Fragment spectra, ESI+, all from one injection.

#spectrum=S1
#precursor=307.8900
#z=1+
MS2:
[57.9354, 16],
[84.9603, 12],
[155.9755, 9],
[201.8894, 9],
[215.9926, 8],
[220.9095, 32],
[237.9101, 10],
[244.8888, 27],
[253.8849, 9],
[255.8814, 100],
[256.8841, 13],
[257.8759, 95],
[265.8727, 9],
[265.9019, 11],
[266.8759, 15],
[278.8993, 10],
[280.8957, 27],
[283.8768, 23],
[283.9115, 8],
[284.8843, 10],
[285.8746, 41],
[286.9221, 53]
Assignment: Likely inorganic or metal-containing ion. (p = 0.80). Retention time: 475 s.

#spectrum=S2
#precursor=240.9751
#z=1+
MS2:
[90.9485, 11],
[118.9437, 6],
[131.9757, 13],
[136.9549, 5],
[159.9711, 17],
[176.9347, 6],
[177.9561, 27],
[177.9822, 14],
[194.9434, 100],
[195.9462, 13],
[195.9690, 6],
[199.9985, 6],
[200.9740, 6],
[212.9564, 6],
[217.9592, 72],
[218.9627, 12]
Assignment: Likely inorganic or metal-containing ion. (p = 0.80). Retention time: 491 s.

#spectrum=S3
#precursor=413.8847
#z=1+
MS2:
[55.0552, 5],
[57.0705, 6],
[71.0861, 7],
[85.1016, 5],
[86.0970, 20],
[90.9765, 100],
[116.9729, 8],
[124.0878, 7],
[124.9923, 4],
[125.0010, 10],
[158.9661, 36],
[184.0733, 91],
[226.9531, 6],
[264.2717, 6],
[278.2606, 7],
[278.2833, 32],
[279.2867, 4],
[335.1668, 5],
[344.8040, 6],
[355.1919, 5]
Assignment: Likely inorganic or metal-containing ion. This scan alone may not settle the call. (p = 0.78). Retention time: 462 s.

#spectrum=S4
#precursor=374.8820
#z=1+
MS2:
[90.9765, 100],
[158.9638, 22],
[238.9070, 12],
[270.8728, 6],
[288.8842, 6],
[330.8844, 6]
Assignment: Likely inorganic or metal-containing ion. (p = 0.80). Retention time: 462 s.

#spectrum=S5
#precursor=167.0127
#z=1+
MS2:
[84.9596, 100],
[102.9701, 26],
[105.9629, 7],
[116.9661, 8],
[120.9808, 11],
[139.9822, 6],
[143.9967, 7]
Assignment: Likely inorganic or metal-containing ion. (p = 0.80). Retention time: 498 s.

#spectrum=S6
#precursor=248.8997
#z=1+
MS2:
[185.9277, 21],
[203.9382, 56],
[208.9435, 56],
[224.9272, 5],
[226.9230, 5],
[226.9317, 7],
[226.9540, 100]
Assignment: Likely inorganic or metal-containing ion. (p = 0.80). Retention time: 476 s.

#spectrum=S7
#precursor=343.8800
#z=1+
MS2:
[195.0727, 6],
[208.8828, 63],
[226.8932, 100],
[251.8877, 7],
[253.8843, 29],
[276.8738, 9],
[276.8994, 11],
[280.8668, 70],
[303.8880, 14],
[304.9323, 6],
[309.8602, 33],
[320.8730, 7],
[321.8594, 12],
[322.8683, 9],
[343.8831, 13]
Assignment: Likely inorganic or metal-containing ion. (p = 0.80). Retention time: 476 s.

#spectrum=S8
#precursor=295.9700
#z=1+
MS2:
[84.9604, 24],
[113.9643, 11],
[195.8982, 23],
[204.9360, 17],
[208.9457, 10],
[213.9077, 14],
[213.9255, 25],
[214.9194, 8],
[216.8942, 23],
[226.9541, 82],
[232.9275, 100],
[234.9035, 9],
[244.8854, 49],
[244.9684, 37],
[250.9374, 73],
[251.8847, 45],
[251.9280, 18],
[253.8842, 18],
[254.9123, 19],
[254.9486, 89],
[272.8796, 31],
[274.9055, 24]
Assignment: Likely inorganic or metal-containing ion. (p = 0.80). Retention time: 475 s.

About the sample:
MS platform: Q Exactive
Method: C18 RP-UHPLC, positive mode, Q Exactive
Run type: blank
Data set: ONR HumanStudy
